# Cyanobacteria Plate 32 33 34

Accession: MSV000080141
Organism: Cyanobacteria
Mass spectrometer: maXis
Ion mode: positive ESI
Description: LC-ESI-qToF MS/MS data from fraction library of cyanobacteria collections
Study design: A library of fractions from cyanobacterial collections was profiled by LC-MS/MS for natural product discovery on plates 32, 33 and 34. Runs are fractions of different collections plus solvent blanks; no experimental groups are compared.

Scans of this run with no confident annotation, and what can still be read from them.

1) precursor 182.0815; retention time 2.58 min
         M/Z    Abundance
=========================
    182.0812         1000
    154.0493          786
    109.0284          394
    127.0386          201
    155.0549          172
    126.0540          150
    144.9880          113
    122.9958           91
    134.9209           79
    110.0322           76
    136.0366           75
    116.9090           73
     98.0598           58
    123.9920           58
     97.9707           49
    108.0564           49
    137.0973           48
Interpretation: Ion C9H12NO3+, likely [M+H]+ of C9H11NO3; structure open. (p = 0.79).
Annotated peaks: 182.0812: C9H12NO3+ precursor; 154.0493: C7H8NO3+ (C2H4 lost); 127.0386: C6H7O3+ (C3H5N lost); 126.0540: C6H8NO2+ (C3H4O lost); 109.0284: C6H5O2+ (C3H7NO lost); 98.0598: C5H8NO+ (C4H4O2 lost)

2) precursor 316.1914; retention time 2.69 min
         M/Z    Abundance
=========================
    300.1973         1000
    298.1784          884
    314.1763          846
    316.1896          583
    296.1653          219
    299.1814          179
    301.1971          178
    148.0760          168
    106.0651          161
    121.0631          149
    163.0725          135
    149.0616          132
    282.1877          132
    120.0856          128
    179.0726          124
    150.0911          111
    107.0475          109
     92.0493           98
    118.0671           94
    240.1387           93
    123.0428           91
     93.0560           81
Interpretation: Best ion formula, uncertain: C19H26NO3+.

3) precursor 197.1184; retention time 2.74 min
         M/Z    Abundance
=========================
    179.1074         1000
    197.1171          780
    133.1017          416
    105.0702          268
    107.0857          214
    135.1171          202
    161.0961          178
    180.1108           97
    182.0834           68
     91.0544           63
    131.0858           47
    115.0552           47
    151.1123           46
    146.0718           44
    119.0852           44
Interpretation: Likely Loliolide, CC1(C)CC(O)CC2(C)OC(=O)C=C12 (C11H16O3, [M+H]+). (p = 0.86).
Annotated peaks: 197.1171: C11H17O3+ precursor; 179.1074: C11H15O2+ (H2O lost); 161.0961: C11H13O+ (2 H2O lost); 151.1123: C10H15O+ (CH2O2 lost); 135.1171: C10H15+ (CH2O3 lost); 133.1017: C10H13+ (CH2O2 + H2O lost); 131.0858: C10H11+ (CH6O3 lost); 119.0852: C9H11+ (C2H6O3 lost); 115.0552: C9H7+ (C2H10O3 lost); 107.0857: C8H11+ (C3H6O3 lost); 105.0702: C8H9+ (C3H8O3 lost); 91.0544: C7H7+ (C4H10O3 lost)
Structure candidates for C11H16O3 [M+H]+, most likely first: 0.86 Loliolide, CC1(C)CC(O)CC2(C)OC(=O)C=C12; 0.14 other

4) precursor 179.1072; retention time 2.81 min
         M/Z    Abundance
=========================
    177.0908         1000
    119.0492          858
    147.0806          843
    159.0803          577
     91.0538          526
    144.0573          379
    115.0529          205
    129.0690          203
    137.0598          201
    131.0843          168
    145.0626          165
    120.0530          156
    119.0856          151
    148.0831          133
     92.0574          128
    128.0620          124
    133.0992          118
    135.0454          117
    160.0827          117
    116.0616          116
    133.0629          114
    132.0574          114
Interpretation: Composition C11H15O2+; not identified further. (p = 1.00).
Annotated peaks: 147.0806: C10H11O+ (CH4O lost); 137.0598: C8H9O2+ (C3H6 lost); 132.0574: C9H8O+•; 131.0843: C10H11+ (CH4O2 lost); 129.0690: C10H9+ (CH6O2 lost); 128.0620: C10H8+•; 119.0856: C9H11+ (C2H4O2 lost); 119.0492: C8H7O+ (C3H8O lost); 116.0616: C9H8+•; 91.0538: C7H7+ (C4H8O2 lost)

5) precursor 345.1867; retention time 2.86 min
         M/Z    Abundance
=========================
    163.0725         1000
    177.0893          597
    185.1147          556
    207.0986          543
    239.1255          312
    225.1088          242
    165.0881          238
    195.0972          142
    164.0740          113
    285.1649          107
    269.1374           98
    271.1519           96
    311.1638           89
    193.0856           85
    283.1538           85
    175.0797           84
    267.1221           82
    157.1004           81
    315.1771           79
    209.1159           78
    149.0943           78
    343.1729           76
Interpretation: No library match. No confident formula. Mass differences fit C2H4O2 to 285.1649. Low-mass fragments fit 157.1004 C12H13+.

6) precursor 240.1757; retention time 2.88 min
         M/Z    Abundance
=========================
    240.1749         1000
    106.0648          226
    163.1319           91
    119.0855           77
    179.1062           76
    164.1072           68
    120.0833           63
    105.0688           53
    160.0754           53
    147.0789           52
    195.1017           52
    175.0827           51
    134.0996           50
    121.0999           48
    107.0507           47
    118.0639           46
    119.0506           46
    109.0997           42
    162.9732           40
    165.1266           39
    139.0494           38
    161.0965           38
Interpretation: Best ion formula, uncertain: C17H22N+.

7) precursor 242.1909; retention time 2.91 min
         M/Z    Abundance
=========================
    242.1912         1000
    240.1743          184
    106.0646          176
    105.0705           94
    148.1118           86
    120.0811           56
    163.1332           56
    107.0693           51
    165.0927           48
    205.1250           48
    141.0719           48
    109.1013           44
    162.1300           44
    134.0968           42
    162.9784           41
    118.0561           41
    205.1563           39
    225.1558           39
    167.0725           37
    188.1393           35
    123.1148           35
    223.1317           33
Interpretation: Ion C17H24N+, likely [M+H]+ of C17H23N; structure open.

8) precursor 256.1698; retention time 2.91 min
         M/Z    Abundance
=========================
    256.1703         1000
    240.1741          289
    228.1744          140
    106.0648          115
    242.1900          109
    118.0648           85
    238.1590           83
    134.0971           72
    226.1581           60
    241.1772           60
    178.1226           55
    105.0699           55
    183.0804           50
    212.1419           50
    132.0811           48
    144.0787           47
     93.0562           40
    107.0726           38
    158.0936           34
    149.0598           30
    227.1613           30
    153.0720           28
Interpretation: Composition C17H22NO+; not identified further. (p = 1.00).
Annotated peaks: 256.1703: C17H22NO+ precursor; 238.1590: C17H20N+ (H2O lost); 228.1744: C16H22N+ (CO lost); 226.1581: C16H20N+ (CH2O lost); 212.1419: C15H18N+ (C2H4O lost); 183.0804: C13H11O+ (C4H11N lost); 178.1226: C11H16NO+ (C6H6 lost); 134.0971: C9H12N+ (C8H10O lost); 132.0811: C9H10N+ (C8H12O lost); 118.0648: C8H8N+ (C9H14O lost); 107.0726: C7H9N+•; 106.0648: C7H8N+ (C10H14O lost); 105.0699: C8H9+ (C9H13NO lost); 93.0562: C6H7N+•
